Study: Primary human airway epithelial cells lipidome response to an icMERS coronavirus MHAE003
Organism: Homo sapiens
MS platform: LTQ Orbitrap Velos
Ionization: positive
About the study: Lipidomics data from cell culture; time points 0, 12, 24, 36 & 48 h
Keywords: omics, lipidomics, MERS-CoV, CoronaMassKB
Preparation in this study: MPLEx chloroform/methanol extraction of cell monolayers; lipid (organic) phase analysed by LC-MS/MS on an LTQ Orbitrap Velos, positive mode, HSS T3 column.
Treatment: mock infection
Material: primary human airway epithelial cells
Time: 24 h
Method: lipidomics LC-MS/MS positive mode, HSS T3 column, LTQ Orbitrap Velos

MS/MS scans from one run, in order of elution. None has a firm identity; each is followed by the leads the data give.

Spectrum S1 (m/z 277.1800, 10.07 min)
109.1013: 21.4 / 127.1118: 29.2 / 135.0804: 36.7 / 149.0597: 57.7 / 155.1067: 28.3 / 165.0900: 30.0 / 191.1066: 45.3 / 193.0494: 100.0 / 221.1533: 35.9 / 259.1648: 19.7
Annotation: C17H25O3+; most likely C17H24O3 as [M+H]+. No structure assigned.
Peak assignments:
221.1533 C14H21O2+
191.1066 C12H15O2+
165.0900 C10H13O2+
155.1067 C9H15O2+
149.0597 C9H9O2+
135.0804 C9H11O+
127.1118 C8H15O+
109.1013 C8H13+

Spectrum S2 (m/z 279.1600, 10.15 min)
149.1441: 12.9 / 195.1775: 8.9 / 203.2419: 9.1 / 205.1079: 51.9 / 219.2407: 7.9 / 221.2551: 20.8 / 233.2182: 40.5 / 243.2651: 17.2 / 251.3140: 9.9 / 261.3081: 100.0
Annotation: Best ion formula, uncertain: C16H23O4+. This scan alone may not settle the call. Much of the strong signal is not assigned to this ion.

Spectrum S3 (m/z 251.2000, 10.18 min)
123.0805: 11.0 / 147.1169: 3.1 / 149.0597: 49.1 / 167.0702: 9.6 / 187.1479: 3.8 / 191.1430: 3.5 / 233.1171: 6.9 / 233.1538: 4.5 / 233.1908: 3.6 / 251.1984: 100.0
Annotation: C16H27O2+; most likely C16H26O2 as [M+H]+. No structure assigned.

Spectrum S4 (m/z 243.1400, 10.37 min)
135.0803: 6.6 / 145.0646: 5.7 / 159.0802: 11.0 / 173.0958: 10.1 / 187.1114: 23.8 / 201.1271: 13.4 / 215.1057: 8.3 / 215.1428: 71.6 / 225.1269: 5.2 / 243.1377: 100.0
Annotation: C16H19O2+; most likely C16H18O2 as [M+H]+. No structure assigned.
Peak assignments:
243.1377 C16H19O2+ (precursor)
225.1269 C16H17O+
215.1428 C15H19O+
215.1057 C14H15O2+
201.1271 C14H17O+
187.1114 C13H15O+
173.0958 C12H13O+
159.0802 C11H11O+
145.0646 C10H9O+
135.0803 C9H11O+

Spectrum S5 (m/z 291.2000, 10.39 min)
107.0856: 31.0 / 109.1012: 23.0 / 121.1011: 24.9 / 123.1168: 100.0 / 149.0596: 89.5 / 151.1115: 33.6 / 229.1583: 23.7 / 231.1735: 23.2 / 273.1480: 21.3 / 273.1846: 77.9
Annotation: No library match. No formula scored well.

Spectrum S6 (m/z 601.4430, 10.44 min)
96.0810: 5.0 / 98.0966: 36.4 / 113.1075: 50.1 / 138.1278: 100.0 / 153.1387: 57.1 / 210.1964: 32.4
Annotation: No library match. No formula scored well. Low-mass fragments fit 153.1387 C9H17N2+, 138.1278 C9H16N+, 113.1075 C6H13N2+, 98.0966 C6H12N+, 96.0810 C6H10N+.

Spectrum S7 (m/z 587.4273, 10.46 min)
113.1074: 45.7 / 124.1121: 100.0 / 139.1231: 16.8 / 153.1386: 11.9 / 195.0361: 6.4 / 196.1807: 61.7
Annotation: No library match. Candidate ion formulas, none certain: C31H59N2O8+ (97% of fragment height). Low-mass fragments fit 153.1386 C9H17N2+, 139.1231 C8H15N2+, 124.1121 C8H14N+, 113.1074 C6H13N2+.

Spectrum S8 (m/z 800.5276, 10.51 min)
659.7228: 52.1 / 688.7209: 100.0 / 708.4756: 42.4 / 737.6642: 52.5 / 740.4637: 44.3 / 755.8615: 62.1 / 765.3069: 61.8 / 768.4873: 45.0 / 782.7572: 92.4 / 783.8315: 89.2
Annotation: Best ion formula, uncertain: C42H70N7O8+. Another ion of the same compound would help confirm this. Much of the strong signal is not assigned to this ion.

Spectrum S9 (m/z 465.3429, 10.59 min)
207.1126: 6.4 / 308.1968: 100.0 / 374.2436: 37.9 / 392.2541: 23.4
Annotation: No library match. Candidate ion formulas, none certain: C25H45N4O4+ (97% of fragment height).

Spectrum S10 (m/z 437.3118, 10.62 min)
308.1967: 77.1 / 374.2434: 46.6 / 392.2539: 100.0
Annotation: Best ion formula, uncertain: C23H41N4O4+.
Peak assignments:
392.2539 C21H34N3O4+
374.2434 C21H32N3O3+
308.1967 C16H26N3O3+

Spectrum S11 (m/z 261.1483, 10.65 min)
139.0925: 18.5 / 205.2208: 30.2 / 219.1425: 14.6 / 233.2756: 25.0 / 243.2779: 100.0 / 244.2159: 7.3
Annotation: Composition C16H21O3+; not identified further. This scan alone may not settle the call. Much of the strong signal is not assigned to this ion.

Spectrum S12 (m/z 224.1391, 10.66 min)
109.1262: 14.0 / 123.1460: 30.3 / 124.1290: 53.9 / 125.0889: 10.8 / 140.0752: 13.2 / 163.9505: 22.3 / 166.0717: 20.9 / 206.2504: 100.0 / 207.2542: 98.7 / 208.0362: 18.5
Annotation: Composition C11H18N3O2+; not identified further. This scan alone may not settle the call. Much of the strong signal is not assigned to this ion.

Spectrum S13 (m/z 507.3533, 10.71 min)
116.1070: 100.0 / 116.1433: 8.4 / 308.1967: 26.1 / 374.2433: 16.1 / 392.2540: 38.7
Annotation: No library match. Candidate ion formulas, none certain: C27H47N4O5+ (100% of fragment height). Low-mass fragments fit 116.1433 C7H18N+.

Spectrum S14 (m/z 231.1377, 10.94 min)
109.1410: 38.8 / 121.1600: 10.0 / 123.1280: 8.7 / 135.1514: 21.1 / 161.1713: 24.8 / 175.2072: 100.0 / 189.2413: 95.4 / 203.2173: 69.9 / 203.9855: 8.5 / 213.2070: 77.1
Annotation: Composition C15H19O2+; not identified further. This scan alone may not settle the call. Much of the strong signal is not assigned to this ion.

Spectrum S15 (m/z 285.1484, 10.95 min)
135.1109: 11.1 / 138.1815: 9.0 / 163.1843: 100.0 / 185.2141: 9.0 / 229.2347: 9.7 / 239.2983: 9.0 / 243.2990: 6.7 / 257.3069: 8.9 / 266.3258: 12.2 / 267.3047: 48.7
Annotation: Best ion formula, uncertain: C18H21O3+. This scan alone may not settle the call. Much of the strong signal is not assigned to this ion.

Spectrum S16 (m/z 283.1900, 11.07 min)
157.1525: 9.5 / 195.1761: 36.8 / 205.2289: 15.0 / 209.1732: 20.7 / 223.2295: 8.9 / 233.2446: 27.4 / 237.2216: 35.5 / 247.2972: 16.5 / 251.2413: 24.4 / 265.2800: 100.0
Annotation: Best ion formula, uncertain: C16H27O4+. This scan alone may not settle the call. Much of the strong signal is not assigned to this ion.

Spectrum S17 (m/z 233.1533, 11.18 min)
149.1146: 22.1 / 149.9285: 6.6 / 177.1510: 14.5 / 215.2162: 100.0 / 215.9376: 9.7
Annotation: Composition C15H21O2+; not identified further. This scan alone may not settle the call. Much of the strong signal is not assigned to this ion.

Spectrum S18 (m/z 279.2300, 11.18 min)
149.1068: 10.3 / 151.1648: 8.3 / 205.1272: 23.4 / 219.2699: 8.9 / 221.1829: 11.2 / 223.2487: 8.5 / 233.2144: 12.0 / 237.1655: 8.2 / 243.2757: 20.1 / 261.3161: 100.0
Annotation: Composition C18H31O2+; not identified further. This scan alone may not settle the call. Much of the strong signal is not assigned to this ion.

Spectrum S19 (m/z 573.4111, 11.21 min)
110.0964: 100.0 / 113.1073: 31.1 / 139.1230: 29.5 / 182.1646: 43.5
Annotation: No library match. No formula scored well. Low-mass fragments fit 139.1230 C8H15N2+, 113.1073 C6H13N2+, 110.0964 C7H12N+.

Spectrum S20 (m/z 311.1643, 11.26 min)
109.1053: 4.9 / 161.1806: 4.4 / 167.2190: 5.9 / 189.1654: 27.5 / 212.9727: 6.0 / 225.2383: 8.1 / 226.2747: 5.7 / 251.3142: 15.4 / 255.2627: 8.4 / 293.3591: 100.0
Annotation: Composition C20H23O3+; not identified further. This scan alone may not settle the call.

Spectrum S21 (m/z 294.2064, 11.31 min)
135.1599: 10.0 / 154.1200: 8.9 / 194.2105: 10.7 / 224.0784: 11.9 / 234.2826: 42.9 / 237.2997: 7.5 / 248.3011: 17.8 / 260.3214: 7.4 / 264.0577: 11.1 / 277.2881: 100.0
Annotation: Best ion formula, uncertain: C17H28NO3+. This scan alone may not settle the call. Much of the strong signal is not assigned to this ion.

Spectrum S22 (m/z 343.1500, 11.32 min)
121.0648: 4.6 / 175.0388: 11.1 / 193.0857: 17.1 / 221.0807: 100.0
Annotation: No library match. Candidate ion formulas, none certain: C15H23N2O7+ (89% of fragment height).

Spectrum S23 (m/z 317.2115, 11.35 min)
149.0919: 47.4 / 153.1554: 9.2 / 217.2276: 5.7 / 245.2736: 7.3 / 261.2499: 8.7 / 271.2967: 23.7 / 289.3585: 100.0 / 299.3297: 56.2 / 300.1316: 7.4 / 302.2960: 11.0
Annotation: Composition C20H29O3+; not identified further. This scan alone may not settle the call. Much of the strong signal is not assigned to this ion.

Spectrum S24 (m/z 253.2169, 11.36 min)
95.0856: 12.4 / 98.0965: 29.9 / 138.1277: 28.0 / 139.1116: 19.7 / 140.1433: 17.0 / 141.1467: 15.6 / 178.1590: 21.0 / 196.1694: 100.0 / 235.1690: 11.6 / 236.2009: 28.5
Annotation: Best ion formula, uncertain: C16H29O2+. The call may need more than this one scan.

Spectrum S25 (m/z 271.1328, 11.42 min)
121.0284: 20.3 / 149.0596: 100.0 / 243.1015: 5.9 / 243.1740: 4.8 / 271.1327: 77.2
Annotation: Likely bis(4-ethoxyphenyl)methanone, CCOc1ccc(C(=O)c2ccc(OCC)cc2)cc1 (C17H18O3, [M+H]+). Likely class: Benzene and substituted derivatives.
Possible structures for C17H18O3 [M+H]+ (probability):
bis(4-ethoxyphenyl)methanone, CCOc1ccc(C(=O)c2ccc(OCC)cc2)cc1: 0.75
bis(3-ethyl-4-hydroxyphenyl)methanone, CCc1cc(C(=O)c2ccc(O)c(CC)c2)ccc1O: 0.03
not listed: 0.22
Peak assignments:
271.1327 C17H19O3+ (precursor)
243.1015 C15H15O3+
149.0596 C9H9O2+ (piece *C(=O)c1ccc(OCC)cc1)
121.0284 C7H5O2+

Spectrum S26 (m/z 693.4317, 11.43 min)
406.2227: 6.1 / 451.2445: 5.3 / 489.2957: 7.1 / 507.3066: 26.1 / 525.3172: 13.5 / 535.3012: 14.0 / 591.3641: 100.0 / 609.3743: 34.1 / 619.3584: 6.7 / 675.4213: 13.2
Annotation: Best ion formula, uncertain: C40H62NaO8+.
Peak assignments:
675.4213 C40H60NaO7+
619.3584 C36H52NaO7+
535.3012 C31H44NaO6+
489.2957 C30H42NaO4+

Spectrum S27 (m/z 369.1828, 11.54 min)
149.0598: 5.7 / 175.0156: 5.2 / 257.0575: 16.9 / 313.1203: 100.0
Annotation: Best ion formula, uncertain: C21H25N2O4+.
Peak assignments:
313.1203 C17H17N2O4+
149.0598 C9H9O2+

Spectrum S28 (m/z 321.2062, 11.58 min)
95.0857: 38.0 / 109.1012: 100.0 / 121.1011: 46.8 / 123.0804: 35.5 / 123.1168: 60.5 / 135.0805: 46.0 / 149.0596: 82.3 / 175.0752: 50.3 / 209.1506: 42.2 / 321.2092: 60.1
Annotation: Best ion formula, uncertain: C19H29O4+.
Peak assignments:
321.2092 C19H29O4+ (precursor)
175.0752 C11H11O2+
149.0596 C9H9O2+
135.0805 C9H11O+
123.1168 C9H15+
123.0804 C8H11O+
121.1011 C9H13+
109.1012 C8H13+
95.0857 C7H11+

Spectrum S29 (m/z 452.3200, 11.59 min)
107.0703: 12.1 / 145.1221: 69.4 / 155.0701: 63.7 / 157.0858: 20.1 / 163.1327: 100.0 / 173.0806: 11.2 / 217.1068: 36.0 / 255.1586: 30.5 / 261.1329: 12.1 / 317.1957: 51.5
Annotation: Likely Bis[2-(2-butoxyethoxy)ethyl] hexandioate, CCCCOCCOCCOC(=O)CCCCC(=O)OCCOCCOCCCC (C22H42O8, [M+NH4]+).
Possible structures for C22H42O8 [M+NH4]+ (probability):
Bis[2-(2-butoxyethoxy)ethyl] hexandioate, CCCCOCCOCCOC(=O)CCCCC(=O)OCCOCCOCCCC: 0.72
bis[2-[2-(2-methylpropoxy)ethoxy]ethyl] hexanedioate, CC(C)COCCOCCOC(=O)CCCCC(=O)OCCOCCOCC(C)C: 0.07
bis[2-(2-butoxyethoxy)ethyl] 3-methylpentanedioate, CCCCOCCOCCOC(=O)CC(C)CC(=O)OCCOCCOCCCC: 0.03
not listed: 0.18
Peak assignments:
217.1068 C10H17O5+
173.0806 C8H13O4+
163.1327 C8H19O3+ (piece *OCCOCCOCCCC)
157.0858 C8H13O3+
155.0701 C8H11O3+
145.1221 C8H17O2+ (piece *CCOCCOCCCC)
107.0703 C4H11O3+

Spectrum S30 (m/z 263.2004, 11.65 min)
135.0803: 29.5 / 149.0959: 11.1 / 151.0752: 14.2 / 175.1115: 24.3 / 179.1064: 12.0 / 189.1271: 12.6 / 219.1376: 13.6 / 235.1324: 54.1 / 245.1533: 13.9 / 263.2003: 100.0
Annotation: Best ion formula, uncertain: C17H27O2+.
Peak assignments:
263.2003 C17H27O2+ (precursor)
219.1376 C14H19O2+
189.1271 C13H17O+
179.1064 C11H15O2+
175.1115 C12H15O+
151.0752 C9H11O2+
149.0959 C10H13O+
135.0803 C9H11O+

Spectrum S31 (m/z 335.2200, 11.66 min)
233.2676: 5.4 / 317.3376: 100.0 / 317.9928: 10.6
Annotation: Best ion formula, uncertain: C20H31O4+. This scan alone may not settle the call. Much of the strong signal is not assigned to this ion.

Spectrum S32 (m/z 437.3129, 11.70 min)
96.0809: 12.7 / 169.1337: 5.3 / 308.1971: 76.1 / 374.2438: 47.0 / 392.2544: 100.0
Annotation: Best ion formula, uncertain: C23H41N4O4+.
Peak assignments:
392.2544 C21H34N3O4+
374.2438 C21H32N3O3+
308.1971 C16H26N3O3+
169.1337 C9H17N2O+
96.0809 C6H10N+

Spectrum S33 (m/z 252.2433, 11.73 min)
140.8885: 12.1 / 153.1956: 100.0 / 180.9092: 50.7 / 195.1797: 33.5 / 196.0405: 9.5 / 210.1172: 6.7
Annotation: Composition C15H30N3+; not identified further. This scan alone may not settle the call. Much of the strong signal is not assigned to this ion.

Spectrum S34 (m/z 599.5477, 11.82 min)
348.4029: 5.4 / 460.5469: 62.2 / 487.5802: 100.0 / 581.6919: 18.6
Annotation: Best ion formula, uncertain: C35H67N8+. This scan alone may not settle the call. Much of the strong signal is not assigned to this ion.
